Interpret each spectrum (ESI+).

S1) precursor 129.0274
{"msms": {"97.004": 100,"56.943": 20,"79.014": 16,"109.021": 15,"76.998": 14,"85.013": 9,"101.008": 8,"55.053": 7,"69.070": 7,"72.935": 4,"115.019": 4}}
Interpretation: Losses from the precursor: HF to 109.021. Observed at 15.1 min.

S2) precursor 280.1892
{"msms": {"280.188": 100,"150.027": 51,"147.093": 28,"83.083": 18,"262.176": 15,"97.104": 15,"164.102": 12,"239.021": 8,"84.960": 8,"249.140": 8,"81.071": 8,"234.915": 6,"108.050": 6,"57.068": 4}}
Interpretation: Ion formula probably C14H27NNaO3+. This ion alone may not settle the call. Observed at 14.4 min.

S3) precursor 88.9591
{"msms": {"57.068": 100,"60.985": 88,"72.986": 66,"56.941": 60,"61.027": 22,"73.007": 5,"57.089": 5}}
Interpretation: Reads as inorganic or metal-containing ion. (p = 0.80). Observed at 14.6 min.

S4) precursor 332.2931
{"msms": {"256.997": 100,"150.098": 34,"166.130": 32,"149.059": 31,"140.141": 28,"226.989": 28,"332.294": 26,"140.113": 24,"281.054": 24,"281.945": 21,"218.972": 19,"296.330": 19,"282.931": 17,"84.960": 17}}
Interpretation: The ion is C20H39NNaO+. This ion alone may not settle the call. Much of the strong signal is not assigned to this ion. Observed at 14.7 min.

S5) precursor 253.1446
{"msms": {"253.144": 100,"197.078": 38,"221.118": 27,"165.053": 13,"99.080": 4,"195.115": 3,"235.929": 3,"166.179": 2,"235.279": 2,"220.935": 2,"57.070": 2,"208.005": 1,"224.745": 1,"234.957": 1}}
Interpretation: The ion is C14H21O4+. A better scan would help confirm this. Observed at 15.1 min.

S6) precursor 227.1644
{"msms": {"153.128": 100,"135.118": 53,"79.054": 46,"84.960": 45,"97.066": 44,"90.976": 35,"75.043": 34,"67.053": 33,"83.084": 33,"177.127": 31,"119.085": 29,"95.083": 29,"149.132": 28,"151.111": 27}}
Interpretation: [M+H]+ of C13H22O3; a weak lead is Methyl dihydrojasmonate, CCCCCC1C(=O)CCC1CC(=O)OC or something close to it. (p = 0.55). Observed at 14.1 min.
Peak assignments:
- 75.043 C3H7O2+ loss of C10H16O
- 79.054 C6H7+ loss of C7H16O3
- 83.084 C6H11+ loss of C7H12O3
- 97.066 C6H9O+ loss of C7H14O2
- 119.085 C9H11+ loss of C4H12O3
- 135.118 C10H15+ loss of C3H8O3
- 149.132 C11H17+ loss of C2H6O3
- 151.111 C10H15O+ loss of C3H8O2
- 153.128 C10H17O+ loss of C3H6O2
- 177.127 C12H17O+ loss of CH6O2
Chance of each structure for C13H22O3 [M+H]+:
- Methyl dihydrojasmonate, CCCCCC1C(=O)CCC1CC(=O)OC 0.34
- methyl 2-[2-(3-methylbutyl)-3-oxocyclopentyl]acetate, COC(=O)CC1CCC(=O)C1CCC(C)C 0.09
- none of these 0.57

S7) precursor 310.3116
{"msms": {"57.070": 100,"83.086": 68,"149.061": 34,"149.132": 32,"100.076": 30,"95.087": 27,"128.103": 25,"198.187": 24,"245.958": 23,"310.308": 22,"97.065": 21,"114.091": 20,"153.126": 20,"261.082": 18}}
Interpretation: Tentatively the lipid FA 20:1 amide (C20H39NO, [M+H]+). Observed at 14.6 min.

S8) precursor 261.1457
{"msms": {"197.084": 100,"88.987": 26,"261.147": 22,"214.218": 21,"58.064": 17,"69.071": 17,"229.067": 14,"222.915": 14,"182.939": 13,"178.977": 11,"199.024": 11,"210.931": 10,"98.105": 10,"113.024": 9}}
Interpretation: Losses from the precursor: C8H13NO5 to 58.064. Observed at 14.9 min.

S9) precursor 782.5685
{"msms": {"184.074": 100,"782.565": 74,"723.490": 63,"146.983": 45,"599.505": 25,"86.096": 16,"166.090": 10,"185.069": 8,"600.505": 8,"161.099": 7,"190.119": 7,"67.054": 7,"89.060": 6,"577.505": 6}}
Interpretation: Ion formula probably C42H82NNaO8P+. The call may need more than this one scan. (p = 0.71). Observed at 14.8 min.
Peak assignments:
- 67.054 C5H7+
- 86.096 C5H12N+
- 146.983 C2H5NaO4P+
- 190.119 C10H17NNaO+
- 723.490 C39H73NaO8P+ loss of C3H9N
- 782.565 precursor

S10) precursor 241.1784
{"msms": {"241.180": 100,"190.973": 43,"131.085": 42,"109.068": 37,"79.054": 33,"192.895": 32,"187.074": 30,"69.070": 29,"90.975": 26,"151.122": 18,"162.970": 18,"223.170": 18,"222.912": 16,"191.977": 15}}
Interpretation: No annotation. Observed at 14.8 min.

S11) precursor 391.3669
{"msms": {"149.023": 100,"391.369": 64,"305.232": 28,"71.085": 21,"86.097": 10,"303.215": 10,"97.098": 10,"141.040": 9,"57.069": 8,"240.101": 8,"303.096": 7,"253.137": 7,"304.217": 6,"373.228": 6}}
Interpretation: Ion formula probably C23H48N2NaO+. This ion alone may not settle the call. Observed at 15.0 min.

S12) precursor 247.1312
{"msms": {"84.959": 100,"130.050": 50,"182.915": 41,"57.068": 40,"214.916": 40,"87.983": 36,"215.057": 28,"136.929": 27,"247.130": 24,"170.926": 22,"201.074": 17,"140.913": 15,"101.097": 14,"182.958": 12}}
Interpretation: Unknown. Observed at 14.5 min.

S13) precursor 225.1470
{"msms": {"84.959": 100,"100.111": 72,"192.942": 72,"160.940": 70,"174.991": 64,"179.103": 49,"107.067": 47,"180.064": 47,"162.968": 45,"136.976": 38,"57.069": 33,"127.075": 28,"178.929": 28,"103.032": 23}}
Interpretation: Losses from the precursor: C2H6O to 179.103. Observed at 14.6 min.

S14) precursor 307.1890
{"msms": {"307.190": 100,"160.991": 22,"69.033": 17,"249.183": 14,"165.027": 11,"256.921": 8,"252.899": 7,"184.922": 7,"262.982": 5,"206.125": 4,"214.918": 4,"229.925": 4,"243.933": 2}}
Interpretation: Ion formula probably C16H28NaO4+. This ion alone may not settle the call. Observed at 14.1 min.

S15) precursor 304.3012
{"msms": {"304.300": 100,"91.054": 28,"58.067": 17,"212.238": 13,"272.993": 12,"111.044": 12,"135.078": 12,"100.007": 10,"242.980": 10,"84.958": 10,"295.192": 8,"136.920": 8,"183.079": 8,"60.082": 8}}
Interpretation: Ion formula probably C21H38N+. Observed at 14.5 min.

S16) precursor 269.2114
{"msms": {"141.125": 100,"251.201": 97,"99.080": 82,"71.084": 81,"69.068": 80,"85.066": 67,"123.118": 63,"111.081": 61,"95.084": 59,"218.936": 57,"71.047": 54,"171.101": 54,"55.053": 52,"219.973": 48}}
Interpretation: Ion formula probably C16H29O3+. Observed at 15.3 min.

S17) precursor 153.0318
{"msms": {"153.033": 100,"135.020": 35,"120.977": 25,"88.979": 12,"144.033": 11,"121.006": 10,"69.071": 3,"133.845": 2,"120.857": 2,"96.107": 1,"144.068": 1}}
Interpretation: Losses from the precursor: H2O to 135.020, CH4O to 121.006. Observed at 14.6 min.

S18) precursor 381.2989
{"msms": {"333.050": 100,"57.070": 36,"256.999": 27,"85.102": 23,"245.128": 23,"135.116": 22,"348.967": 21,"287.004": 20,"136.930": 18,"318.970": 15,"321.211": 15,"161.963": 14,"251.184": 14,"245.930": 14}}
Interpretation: Not annotated. Observed at 14.6 min.

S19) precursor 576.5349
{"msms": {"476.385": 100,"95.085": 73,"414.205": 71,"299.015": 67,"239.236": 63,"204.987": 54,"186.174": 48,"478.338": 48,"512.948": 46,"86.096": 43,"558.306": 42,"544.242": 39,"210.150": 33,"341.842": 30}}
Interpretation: Not annotated. Observed at 15.0 min.

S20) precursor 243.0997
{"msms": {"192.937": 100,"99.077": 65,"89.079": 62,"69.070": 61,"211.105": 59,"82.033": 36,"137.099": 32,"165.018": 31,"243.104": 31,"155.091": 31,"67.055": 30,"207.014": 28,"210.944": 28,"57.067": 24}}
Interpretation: No annotation. Observed at 15.0 min.

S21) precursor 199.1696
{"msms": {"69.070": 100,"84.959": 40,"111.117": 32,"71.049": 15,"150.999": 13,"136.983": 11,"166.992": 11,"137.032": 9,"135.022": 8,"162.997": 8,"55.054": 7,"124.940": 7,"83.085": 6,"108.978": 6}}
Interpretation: Ion C12H23O2+, likely [M+H]+ of C12H22O2; structure open. (p = 0.86). Observed at 14.4 min.
Peak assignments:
- 55.054 C4H7+ loss of C8H16O2
- 69.070 C5H9+ loss of C7H14O2
- 71.049 C4H7O+ loss of C8H16O
- 83.085 C6H11+ loss of C6H12O2
- 111.117 C8H15+ loss of C4H8O2

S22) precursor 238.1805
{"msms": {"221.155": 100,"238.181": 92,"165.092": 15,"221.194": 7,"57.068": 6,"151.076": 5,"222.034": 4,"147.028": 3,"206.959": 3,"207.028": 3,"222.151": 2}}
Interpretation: Ion formula probably C14H24NO2+. The call may need more than this one scan. (p = 0.69). Observed at 14.8 min.
Peak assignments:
- 151.076 C9H11O2+ loss of C5H13N
- 165.092 C10H13O2+ loss of C4H11N
- 221.155 C14H21O2+ loss of NH3
- 238.181 precursor

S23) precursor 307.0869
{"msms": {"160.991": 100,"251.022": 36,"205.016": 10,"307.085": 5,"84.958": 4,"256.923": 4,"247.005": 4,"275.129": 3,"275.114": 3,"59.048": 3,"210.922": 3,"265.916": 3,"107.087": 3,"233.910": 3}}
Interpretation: Ranked ion formulas (unconfirmed): C12H19O7S+ (55% of fragment height). Observed at 14.3 min.

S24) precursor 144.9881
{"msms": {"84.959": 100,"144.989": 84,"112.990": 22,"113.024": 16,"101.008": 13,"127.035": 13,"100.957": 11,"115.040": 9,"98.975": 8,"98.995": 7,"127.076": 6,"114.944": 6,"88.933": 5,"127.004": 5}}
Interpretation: Unassigned. Observed at 15.1 min.

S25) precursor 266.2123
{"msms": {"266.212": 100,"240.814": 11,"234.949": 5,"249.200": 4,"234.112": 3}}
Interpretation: Ion formula probably C16H28NO2+. Observed at 14.8 min.

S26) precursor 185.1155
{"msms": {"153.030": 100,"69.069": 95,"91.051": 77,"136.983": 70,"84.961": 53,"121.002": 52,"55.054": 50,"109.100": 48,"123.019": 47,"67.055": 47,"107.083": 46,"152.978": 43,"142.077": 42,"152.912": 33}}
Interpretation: No confident match or formula. Observed at 14.2 min.

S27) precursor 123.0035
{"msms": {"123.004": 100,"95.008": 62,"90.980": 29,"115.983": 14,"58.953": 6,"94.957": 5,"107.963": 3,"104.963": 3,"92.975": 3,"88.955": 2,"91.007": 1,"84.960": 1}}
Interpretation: Reads as inorganic or metal-containing ion. (p = 0.80). Observed at 14.5 min.

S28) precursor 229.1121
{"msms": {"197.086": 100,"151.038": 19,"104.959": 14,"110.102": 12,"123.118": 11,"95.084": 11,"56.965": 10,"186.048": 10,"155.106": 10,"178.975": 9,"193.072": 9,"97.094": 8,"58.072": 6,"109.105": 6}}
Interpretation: Losses from the precursor: CH4O to 197.086. Observed at 14.9 min.

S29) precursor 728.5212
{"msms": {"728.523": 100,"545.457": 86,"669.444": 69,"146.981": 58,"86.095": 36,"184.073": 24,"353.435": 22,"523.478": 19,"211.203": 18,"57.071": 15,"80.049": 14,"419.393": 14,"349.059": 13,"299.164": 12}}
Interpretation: Ion C38H76NNaO8P+, likely [M+Na]+ of C38H76NO8P; structure open. Class: Glycerophospholipids. (p = 0.78). Observed at 15.1 min.
Peak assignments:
- 57.071 C4H9+
- 80.049 C5H6N+
- 86.095 C5H12N+
- 146.981 C2H5NaO4P+
- 669.444 C35H67NaO8P+ loss of C3H9N
- 728.523 precursor

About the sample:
Instrument: 6545 Q-TOF LC/MS
Sample metadata: run type: blank
Data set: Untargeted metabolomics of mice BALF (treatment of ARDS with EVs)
